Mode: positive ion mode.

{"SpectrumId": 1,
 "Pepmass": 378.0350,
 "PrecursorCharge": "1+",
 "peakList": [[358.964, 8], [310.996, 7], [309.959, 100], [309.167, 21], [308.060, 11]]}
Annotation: Likely inorganic or metal-containing ion. This scan alone may not settle the call. It comes off at 19.0 min. Collision energy 35.

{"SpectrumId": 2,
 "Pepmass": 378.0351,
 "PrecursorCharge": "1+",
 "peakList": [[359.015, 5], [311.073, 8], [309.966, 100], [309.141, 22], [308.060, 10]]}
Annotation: Likely inorganic or metal-containing ion. This scan alone may not settle the call. It comes off at 19.0 min. Collision energy 35.

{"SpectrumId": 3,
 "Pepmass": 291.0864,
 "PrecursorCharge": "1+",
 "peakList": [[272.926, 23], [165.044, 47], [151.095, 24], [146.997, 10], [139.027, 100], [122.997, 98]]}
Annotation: Tentative composition C15H15O6+. This scan alone may not settle the call. Much of the strong signal is not assigned to this ion. It comes off at 19.0 min. Collision energy 35.

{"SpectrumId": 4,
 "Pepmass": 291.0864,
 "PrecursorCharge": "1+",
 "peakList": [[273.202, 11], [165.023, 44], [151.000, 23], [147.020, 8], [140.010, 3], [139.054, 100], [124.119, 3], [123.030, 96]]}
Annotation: Tentative composition C15H15O6+. This scan alone may not settle the call. Much of the strong signal is not assigned to this ion. It comes off at 19.0 min. Collision energy 35.

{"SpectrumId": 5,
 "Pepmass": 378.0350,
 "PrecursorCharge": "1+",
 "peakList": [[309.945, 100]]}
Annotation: Likely inorganic or metal-containing ion. This scan alone may not settle the call. It comes off at 19.0 min. Collision energy 35.

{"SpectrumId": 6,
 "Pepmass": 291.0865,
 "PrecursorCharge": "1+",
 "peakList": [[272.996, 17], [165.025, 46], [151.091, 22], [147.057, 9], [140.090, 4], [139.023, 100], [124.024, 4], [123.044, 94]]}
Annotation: Tentative composition C15H15O6+. This scan alone may not settle the call. It comes off at 19.1 min. Collision energy 35.
Ranked candidates for C15H14O6 [M+H]+: epicatechin, Oc1cc(O)c2c(c1)OC(c1ccc(O)c(O)c1)C(O)C2 (0.11); not listed (0.89)
Assigned peaks: m/z 123.044 C7H7O2+; m/z 139.023 C3H7O6+

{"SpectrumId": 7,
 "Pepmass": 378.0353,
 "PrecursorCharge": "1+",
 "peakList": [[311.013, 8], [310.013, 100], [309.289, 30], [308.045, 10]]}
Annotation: Likely inorganic or metal-containing ion. This scan alone may not settle the call. It comes off at 19.1 min. Collision energy 35.

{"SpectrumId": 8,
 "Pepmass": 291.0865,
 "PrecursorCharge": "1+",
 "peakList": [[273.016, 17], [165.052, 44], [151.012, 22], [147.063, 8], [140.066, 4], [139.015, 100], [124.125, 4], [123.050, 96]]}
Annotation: Tentative composition C15H15O6+. This scan alone may not settle the call. Much of the strong signal is not assigned to this ion. It comes off at 19.1 min. Collision energy 35.

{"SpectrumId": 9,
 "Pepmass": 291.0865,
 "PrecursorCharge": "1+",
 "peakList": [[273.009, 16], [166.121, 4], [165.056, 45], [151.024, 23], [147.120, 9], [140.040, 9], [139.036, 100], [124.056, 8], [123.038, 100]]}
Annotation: Ion formula C15H15O6+; adduct and structure open. Much of the strong signal is not assigned to this ion. It comes off at 19.1 min. Collision energy 35.

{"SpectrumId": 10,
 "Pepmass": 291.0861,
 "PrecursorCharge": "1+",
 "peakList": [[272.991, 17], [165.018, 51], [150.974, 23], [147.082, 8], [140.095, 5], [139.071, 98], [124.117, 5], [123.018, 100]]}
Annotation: Tentative composition C15H15O6+. This scan alone may not settle the call. Much of the strong signal is not assigned to this ion. It comes off at 19.1 min. Collision energy 35.

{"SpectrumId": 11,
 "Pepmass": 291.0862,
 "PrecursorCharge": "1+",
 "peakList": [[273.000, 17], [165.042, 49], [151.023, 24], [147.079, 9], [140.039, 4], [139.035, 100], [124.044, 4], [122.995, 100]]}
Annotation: Tentative composition C15H15O6+. This scan alone may not settle the call. Much of the strong signal is not assigned to this ion. It comes off at 19.1 min. Collision energy 35.

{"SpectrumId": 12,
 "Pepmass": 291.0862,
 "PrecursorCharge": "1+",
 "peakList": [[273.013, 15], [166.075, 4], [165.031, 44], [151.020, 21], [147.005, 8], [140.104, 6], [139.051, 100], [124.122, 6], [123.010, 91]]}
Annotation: Tentative composition C15H15O6+. This scan alone may not settle the call. Much of the strong signal is not assigned to this ion. It comes off at 19.1 min. Collision energy 35.

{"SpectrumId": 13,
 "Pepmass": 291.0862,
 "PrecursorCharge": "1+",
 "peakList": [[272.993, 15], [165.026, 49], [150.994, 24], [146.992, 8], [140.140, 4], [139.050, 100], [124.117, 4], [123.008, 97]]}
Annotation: Tentative composition C15H15O6+. This scan alone may not settle the call. Much of the strong signal is not assigned to this ion. It comes off at 19.2 min. Collision energy 35.

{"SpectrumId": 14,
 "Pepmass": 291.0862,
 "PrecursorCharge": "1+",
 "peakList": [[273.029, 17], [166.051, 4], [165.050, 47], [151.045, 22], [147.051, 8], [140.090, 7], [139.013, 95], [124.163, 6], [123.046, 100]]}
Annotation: Tentative composition C15H15O6+. This scan alone may not settle the call. Much of the strong signal is not assigned to this ion. It comes off at 19.2 min. Collision energy 35.

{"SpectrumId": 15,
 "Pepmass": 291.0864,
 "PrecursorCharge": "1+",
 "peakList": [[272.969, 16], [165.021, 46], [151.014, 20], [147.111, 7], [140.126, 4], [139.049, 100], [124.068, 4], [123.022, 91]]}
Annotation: Tentative composition C15H15O6+. This scan alone may not settle the call. Much of the strong signal is not assigned to this ion. It comes off at 19.2 min. Collision energy 35.

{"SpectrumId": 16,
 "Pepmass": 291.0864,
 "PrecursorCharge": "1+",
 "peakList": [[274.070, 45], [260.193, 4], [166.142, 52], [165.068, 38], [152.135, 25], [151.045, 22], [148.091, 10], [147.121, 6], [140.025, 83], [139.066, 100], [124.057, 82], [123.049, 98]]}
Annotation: Tentative composition C15H15O6+. This scan alone may not settle the call. Much of the strong signal is not assigned to this ion. It comes off at 19.2 min. Collision energy 35.

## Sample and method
Listed for the study as a whole: Jatropha curcas, blank sample
Instrument: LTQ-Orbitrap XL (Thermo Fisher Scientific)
Sample metadata: organism: Jatropha curcas; dev stage: stage 1 (female flower-buds); tissue: fruit
Study: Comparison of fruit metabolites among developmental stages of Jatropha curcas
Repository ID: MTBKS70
